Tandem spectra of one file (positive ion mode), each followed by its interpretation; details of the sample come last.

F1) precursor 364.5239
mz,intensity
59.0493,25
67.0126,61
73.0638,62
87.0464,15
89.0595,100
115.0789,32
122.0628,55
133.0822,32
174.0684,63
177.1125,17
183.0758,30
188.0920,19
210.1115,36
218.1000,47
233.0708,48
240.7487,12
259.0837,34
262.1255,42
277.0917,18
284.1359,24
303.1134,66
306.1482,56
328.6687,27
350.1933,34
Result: No confident formula. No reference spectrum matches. It comes off at 11.2 min.

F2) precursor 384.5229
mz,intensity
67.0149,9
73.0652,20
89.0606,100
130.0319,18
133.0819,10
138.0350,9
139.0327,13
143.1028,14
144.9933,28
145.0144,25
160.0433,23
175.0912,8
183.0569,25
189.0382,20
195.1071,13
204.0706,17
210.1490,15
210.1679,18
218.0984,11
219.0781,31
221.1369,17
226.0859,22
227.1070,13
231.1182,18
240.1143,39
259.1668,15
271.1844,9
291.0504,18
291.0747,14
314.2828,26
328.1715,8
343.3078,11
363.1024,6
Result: No confident formula. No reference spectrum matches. It comes off at 11.3 min.

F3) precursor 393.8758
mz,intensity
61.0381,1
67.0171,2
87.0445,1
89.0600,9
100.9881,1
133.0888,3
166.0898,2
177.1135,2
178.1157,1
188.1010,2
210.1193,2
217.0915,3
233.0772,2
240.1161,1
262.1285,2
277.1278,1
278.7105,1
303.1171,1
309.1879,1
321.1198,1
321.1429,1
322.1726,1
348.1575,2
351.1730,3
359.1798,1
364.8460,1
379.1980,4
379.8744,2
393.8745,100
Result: No confident formula. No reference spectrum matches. It comes off at 11.4 min.

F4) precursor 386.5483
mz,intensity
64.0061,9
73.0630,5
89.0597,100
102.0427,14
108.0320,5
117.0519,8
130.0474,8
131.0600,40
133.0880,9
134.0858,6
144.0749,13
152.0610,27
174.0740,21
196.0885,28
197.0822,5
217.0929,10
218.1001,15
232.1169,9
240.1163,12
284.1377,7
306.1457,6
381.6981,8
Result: No confident formula. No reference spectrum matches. It comes off at 11.4 min.

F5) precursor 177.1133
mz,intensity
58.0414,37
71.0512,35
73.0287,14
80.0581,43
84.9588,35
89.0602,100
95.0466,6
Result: Composition C8H17O4+; not identified further. A better scan would help confirm this. Confidence 0.95. It comes off at 11.4 min.
Peak formulas, by exact mass: 73.0287 C3H5O2+ | 89.0602 C4H9O2+

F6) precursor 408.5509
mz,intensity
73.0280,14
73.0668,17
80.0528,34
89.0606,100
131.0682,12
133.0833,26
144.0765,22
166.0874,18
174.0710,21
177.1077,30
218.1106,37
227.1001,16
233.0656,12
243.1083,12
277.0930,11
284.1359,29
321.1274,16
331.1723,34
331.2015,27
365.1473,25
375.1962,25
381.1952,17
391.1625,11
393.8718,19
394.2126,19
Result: No confident formula. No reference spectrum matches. It comes off at 11.5 min.

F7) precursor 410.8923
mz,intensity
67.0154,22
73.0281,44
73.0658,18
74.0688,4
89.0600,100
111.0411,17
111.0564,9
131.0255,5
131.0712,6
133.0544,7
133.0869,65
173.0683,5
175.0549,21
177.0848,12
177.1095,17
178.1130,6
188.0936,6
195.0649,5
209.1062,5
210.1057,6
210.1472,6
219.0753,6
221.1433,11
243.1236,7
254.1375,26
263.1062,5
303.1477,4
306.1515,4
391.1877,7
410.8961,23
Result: No confident formula. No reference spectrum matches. It comes off at 11.5 min.

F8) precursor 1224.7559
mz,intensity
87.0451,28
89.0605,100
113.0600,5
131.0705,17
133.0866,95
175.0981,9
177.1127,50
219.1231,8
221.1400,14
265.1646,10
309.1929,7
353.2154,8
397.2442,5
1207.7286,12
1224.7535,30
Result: C54H114NO28+; most likely C54H110O28 as [M+NH4]+. No structure assigned. Confidence 0.73. It comes off at 11.6 min.
Peak formulas, by exact mass: 87.0451 C4H7O2+ | 89.0605 C4H9O2+ | 113.0600 C6H9O2+ | 131.0705 C6H11O3+ | 133.0866 C6H13O3+ | 177.1127 C8H17O4+ | 219.1231 C10H19O5+ | 221.1400 C10H21O5+ | 265.1646 C12H25O6+ | 309.1929 C14H29O7+ | 397.2442 C18H37O9+ | 1207.7286 C54H111O28+ | 1224.7535 C54H114NO28+ precursor
Structure candidates for C54H110O28 [M+NH4]+, most likely first: 0.30 heptacosaethylene glycol, OCCOCCOCCOCCOCCOCCOCCOCCOCCOCCOCCOCCOCCOCCOCCOCCOCCOCCOCCOCCOCCOCCOCCOCCOCCOCCOCCO | 0.70 none of these

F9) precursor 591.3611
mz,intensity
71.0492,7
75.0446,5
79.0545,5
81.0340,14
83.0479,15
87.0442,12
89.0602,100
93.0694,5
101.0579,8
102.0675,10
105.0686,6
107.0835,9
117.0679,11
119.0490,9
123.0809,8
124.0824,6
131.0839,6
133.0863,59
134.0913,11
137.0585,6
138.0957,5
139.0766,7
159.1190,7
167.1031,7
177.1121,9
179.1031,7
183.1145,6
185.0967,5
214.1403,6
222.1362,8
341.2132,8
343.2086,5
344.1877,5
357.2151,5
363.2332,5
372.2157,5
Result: [M+H]+ of C26H54O14, probably HO-PEG13-OH, OCCOCCOCCOCCOCCOCCOCCOCCOCCOCCOCCOCCOCCO. Confidence 0.83. It comes off at 11.7 min.
Peak formulas, by exact mass: 71.0492 C4H7O+ | 75.0446 C3H7O2+ | 79.0545 C6H7+ | 81.0340 C5H5O+ | 87.0442 C4H7O2+ | 89.0602 C4H9O2+ | 93.0694 C7H9+ | 119.0490 C8H7O+ | 123.0809 C8H11O+ | 133.0863 C6H13O3+ | 139.0766 C8H11O2+ | 177.1121 C8H17O4+ | 185.0967 C13H13O+
Structure candidates for C26H54O14 [M+H]+, most likely first: 0.83 HO-PEG13-OH, OCCOCCOCCOCCOCCOCCOCCOCCOCCOCCOCCOCCOCCO | 0.17 none of these

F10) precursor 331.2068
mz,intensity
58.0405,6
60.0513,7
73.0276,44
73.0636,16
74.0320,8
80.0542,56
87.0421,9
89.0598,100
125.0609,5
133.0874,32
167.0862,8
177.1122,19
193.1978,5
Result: No confident formula. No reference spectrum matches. It comes off at 11.8 min.

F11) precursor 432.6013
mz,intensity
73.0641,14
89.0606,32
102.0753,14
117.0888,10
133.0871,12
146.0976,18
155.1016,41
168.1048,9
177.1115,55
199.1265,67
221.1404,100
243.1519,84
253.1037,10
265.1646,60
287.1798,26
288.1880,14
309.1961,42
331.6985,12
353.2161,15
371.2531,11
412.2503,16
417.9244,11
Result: No confident formula. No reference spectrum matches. It comes off at 11.9 min.

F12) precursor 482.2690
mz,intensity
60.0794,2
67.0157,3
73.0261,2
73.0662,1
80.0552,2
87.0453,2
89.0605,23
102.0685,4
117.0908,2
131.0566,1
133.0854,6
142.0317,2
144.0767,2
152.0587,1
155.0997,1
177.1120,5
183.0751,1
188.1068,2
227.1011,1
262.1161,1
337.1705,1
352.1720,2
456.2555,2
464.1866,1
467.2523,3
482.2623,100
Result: No confident formula. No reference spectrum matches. It comes off at 12.0 min.

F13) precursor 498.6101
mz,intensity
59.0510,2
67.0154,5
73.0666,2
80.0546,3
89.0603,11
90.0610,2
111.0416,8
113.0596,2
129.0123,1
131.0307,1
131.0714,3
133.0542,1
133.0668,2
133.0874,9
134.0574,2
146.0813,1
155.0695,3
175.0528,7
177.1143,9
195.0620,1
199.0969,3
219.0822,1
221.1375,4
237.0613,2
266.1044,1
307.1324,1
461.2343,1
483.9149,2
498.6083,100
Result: No confident formula. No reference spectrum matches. It comes off at 12.0 min.

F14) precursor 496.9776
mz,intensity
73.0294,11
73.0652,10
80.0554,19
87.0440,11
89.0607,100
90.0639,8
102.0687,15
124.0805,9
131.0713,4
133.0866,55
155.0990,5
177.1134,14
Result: No confident formula. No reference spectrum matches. It comes off at 12.1 min.

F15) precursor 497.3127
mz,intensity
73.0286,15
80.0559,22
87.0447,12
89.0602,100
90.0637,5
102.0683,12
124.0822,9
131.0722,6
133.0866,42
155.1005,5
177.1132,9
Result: No confident formula. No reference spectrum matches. It comes off at 12.1 min.

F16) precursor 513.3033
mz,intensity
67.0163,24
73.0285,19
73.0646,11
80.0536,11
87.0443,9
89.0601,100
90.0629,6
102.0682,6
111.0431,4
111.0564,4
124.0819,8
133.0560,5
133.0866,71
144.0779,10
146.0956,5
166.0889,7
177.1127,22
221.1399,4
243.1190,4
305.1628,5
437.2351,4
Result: No confident formula. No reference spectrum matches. It comes off at 12.1 min.

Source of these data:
Mass spectrometer: 6545 Q-TOF LC/MS
Sample: run type: pooled QC
Study: Metadata upload MSV000089900 -GNPS - Untargeted metabolomics of mice BALF (treatment of ARDS with engineered EVs) (POSITIVE mode)
